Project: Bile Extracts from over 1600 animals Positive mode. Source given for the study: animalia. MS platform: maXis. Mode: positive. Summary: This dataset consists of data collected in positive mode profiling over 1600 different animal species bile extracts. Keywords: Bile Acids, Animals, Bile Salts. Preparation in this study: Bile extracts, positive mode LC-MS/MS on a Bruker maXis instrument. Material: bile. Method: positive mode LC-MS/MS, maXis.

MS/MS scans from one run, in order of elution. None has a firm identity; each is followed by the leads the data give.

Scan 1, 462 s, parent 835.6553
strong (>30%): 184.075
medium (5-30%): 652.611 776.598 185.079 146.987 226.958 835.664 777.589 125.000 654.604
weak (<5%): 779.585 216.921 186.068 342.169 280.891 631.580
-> Ion formula C47H93N2NaO6P+; adduct and structure open. A better scan would help confirm this.
Fragment ions: 146.987 C4H4O4P+; 776.598 C44H84NNaO6P+ (C3H9N lost); 777.589 C43H83N2NaO6P+ (C4H10 lost); 835.664 precursor

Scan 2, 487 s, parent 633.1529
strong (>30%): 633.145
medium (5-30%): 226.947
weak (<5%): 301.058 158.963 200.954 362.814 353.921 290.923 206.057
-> Likely siloxane background ion. A better scan would help confirm this.

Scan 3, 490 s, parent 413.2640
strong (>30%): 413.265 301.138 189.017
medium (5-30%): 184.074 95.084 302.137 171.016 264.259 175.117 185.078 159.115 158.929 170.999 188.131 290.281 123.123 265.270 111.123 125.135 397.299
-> Ion formula C24H38NaO4+; adduct and structure open.

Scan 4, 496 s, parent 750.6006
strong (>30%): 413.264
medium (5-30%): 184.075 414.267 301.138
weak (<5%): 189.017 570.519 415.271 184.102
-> Ranked ion formulas (unconfirmed): C41H85NO8P+ (75% of fragment height). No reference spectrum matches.

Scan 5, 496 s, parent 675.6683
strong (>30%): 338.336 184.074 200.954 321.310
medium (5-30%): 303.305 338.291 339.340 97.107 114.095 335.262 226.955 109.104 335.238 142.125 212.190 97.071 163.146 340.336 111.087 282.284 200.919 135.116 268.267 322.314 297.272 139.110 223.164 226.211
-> The ion at 338.336 would be the monomer if this is a proton-bound dimer. Small ions: 142.125 C8H16NO+. Formula: undetermined. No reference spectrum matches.

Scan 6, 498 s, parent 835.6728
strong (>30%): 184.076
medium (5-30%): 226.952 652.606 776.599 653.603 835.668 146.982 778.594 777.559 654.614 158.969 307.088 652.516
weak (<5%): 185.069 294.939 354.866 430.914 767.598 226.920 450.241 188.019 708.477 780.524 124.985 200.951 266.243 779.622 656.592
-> Tentative composition C49H92N2O6P+.
Fragment ions: 185.069 C4H14N2O4P+; 652.516 C38H71NO5P+ (C11H21NO lost); 652.606 C44H78NO2+ (C5H14NO4P lost); 776.599 C46H83NO6P+ (C3H9N lost); 835.668 precursor

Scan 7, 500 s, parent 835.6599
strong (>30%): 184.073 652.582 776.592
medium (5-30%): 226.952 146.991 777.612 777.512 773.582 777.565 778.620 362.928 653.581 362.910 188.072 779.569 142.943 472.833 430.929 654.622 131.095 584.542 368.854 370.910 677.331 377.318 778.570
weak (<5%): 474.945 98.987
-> Ion formula C47H93N2NaO6P+; adduct and structure open. A better scan would help confirm this.
Fragment ions: 188.072 C11H10NO2+; 776.592 C44H84NNaO6P+ (C3H9N lost); 777.612 C45H87NaO6P+ (C2H6N2 lost); 778.620 C44H86NNaO6P+ (C3H7N lost)

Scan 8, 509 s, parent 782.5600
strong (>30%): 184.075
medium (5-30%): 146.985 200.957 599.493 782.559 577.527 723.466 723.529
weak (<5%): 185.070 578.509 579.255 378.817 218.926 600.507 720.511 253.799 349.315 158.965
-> Tentative composition C42H82NNaO8P+. A better scan would help confirm this.
Fragment ions: 146.985 C4H4O4P+; 200.957 C4H3NaO6P+
